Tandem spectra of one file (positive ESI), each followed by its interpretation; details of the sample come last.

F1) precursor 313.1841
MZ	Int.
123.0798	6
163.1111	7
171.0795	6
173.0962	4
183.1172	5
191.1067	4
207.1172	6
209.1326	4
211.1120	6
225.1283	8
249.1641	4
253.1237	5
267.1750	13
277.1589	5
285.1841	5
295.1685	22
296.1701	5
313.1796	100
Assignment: Best ion formula, uncertain: C20H25O3+. Observed at 5.0 min.
Annotated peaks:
123.0798 = C8H11O+
163.1111 = C11H15O+
171.0795 = C12H11O+
173.0962 = C12H13O+
183.1172 = C14H15+
191.1067 = C12H15O2+
207.1172 = C16H15+
209.1326 = C16H17+
211.1120 = C15H15O+
225.1283 = C16H17O+
249.1641 = C19H21+
253.1237 = C17H17O2+
267.1750 = C19H23O+
277.1589 = C20H21O+
285.1841 = C19H25O2+

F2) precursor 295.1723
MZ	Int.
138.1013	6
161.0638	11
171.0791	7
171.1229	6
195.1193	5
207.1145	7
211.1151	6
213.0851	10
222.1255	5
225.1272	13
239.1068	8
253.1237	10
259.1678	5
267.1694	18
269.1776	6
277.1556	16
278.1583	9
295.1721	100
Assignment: Best ion formula, uncertain: C20H23O2+. This scan alone may not settle the call. Observed at 5.0 min.

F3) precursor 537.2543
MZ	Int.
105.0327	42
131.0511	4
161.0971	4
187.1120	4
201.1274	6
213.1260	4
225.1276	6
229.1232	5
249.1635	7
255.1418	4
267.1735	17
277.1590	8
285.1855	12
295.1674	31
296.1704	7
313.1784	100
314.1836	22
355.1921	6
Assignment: The ion is C31H37O8+. This scan alone may not settle the call. Observed at 5.1 min.
Annotated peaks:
105.0327 = C7H5O+
161.0971 = C11H13O+
201.1274 = C14H17O+
225.1276 = C16H17O+
229.1232 = C15H17O2+
249.1635 = C19H21+
267.1735 = C19H23O+
277.1590 = C20H21O+
285.1855 = C19H25O2+
355.1921 = C22H27O4+

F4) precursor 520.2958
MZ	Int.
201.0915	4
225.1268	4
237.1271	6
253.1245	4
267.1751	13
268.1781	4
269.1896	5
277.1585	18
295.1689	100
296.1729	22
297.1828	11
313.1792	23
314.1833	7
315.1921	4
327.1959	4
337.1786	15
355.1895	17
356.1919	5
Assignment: Ion C28H42NO8+, likely [M+NH4]+ of C28H38O8; structure open. Observed at 5.1 min.
Annotated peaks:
201.0915 = C13H13O2+
237.1271 = C17H17O+
253.1245 = C17H17O2+
267.1751 = C19H23O+
269.1896 = C19H25O+
277.1585 = C20H21O+
297.1828 = C20H25O2+
315.1921 = C20H27O3+
327.1959 = C21H27O3+
355.1895 = C22H27O4+

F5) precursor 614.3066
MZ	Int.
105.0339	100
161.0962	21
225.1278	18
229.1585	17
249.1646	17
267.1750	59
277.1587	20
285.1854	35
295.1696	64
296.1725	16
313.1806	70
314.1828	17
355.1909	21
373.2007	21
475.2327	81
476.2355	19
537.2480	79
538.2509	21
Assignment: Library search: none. Tentative formulas, best first: C30H49NO10P+ 0.20. Observed at 5.1 min.

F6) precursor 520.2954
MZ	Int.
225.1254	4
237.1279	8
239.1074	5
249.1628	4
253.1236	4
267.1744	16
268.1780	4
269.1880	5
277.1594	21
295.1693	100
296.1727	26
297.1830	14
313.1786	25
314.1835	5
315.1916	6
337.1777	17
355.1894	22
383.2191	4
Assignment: Ion C28H42NO8+, likely [M+NH4]+ of C28H38O8; structure open. Observed at 5.1 min.
Annotated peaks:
225.1254 = C16H17O+
237.1279 = C17H17O+
239.1074 = C16H15O2+
249.1628 = C19H21+
253.1236 = C17H17O2+
267.1744 = C19H23O+
269.1880 = C19H25O+
277.1594 = C20H21O+
297.1830 = C20H25O2+
315.1916 = C20H27O3+
355.1894 = C22H27O4+

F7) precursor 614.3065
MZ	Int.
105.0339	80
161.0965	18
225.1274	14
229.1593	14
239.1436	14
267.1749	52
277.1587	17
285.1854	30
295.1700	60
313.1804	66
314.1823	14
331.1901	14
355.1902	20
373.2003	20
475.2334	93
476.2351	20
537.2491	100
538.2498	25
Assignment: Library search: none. Tentative formulas, best first: C30H49NO10P+ 0.18. Observed at 5.1 min.

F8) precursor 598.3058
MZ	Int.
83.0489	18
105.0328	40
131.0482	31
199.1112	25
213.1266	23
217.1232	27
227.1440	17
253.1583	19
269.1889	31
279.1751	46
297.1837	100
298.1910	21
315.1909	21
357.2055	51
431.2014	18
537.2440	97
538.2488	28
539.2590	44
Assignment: Likely Euphorbia factor L7b, CC(=O)OCC1=CCC2C(C=C(C)C(=O)C3(OC(C)=O)CC(C)C(OC(=O)c4ccccc4)C3C1OC(C)=O)C2(C)C or a close isomer (C33H40O9, [M+NH4]+). Observed at 5.1 min.
Annotated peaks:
83.0489 = C5H7O+
105.0328 = C7H5O+
131.0482 = C9H7O+
199.1112 = C14H15O+
213.1266 = C15H17O+
217.1232 = C14H17O2+
227.1440 = C16H19O+
253.1583 = C18H21O+
269.1889 = C19H25O+
279.1751 = C20H23O+
297.1837 = C20H25O2+
357.2055 = C22H29O4+
431.2014 = C24H31O7+
537.2440 = C31H37O8+
539.2590 = C31H39O8+

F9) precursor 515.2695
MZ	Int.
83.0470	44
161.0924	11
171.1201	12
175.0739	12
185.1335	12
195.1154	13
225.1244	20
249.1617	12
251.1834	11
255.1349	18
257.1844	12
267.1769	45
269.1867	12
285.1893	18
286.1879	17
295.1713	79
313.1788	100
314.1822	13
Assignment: Best ion formula, uncertain: C29H39O8+. This scan alone may not settle the call. Observed at 5.1 min.
Annotated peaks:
175.0739 = C11H11O2+
185.1335 = C14H17+
195.1154 = C15H15+
225.1244 = C16H17O+
249.1617 = C19H21+
251.1834 = C12H27O5+
255.1349 = C17H19O2+
269.1867 = C19H25O+

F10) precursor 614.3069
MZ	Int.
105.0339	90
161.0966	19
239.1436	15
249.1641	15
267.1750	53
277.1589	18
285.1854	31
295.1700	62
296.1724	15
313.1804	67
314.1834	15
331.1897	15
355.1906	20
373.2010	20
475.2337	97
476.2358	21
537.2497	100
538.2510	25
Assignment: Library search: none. Tentative formulas, best first: C30H49NO10P+ 0.21. Observed at 5.1 min.

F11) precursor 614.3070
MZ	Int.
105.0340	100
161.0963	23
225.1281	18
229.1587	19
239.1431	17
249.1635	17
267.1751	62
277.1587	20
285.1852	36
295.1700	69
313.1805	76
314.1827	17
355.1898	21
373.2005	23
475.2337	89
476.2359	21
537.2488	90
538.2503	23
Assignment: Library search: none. Tentative formulas, best first: C30H49NO10P+ 0.20. Observed at 5.1 min.

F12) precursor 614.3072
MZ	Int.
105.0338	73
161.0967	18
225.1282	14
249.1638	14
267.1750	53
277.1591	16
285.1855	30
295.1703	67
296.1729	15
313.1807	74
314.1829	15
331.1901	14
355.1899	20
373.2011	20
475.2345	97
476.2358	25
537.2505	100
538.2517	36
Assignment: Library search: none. Tentative formulas, best first: C30H49NO10P+ 0.21. Observed at 5.1 min.

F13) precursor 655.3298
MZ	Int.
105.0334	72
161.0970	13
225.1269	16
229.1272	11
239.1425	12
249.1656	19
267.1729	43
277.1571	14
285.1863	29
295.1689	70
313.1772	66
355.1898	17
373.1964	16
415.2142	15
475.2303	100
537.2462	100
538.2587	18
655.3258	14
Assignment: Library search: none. Tentative formulas, best first: C33H51O13+ 0.20; C40H47O8+ 0.12. Observed at 5.2 min.

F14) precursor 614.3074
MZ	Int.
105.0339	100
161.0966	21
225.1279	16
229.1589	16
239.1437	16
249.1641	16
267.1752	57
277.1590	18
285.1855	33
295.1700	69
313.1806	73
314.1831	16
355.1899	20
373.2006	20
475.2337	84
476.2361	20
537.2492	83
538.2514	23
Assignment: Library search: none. Tentative formulas, best first: C30H49NO10P+ 0.22. Observed at 5.2 min.

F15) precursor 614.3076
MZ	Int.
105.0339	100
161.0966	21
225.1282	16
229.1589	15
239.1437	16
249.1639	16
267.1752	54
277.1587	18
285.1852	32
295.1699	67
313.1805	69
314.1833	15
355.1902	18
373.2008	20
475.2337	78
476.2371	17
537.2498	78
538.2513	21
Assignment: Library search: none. Tentative formulas, best first: C30H49NO10P+ 0.22. Observed at 5.2 min.

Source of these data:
Species: Euphorbia abdelkuri
Mass spectrometer: Maxis II q-TOF
Preparation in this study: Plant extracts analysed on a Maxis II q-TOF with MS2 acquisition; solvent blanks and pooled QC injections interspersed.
Project: Various plant parts
Tags: Euphorbia, LC-MS
